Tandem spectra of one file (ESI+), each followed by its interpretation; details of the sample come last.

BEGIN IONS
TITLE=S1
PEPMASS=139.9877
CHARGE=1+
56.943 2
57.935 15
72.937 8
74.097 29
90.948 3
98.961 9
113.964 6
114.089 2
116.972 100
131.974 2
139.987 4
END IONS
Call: Likely inorganic or metal-containing ion. Retention 518 s.

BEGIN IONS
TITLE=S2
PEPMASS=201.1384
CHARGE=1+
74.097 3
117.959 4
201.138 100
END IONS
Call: Tentative composition C13H17N2+. A better scan would help confirm this. Retention 519 s.

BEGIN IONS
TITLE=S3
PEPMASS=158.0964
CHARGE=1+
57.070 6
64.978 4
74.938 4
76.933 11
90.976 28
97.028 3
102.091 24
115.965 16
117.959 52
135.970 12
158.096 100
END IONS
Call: Likely inorganic or metal-containing ion. A better scan would help confirm this. Retention 519 s.

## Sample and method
Organism: Rattus norvegicus
Acquired on: Q Exactive
Study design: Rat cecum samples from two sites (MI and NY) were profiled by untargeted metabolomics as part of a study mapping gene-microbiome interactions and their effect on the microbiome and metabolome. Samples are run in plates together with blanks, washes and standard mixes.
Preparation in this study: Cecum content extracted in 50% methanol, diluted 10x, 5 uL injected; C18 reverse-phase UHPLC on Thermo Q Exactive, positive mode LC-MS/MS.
Extract: 50% MeOH
Setting: site MI
Material: cecum
Method: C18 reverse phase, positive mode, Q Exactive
Dataset: CMI - SEED - Cecum Metabolomics
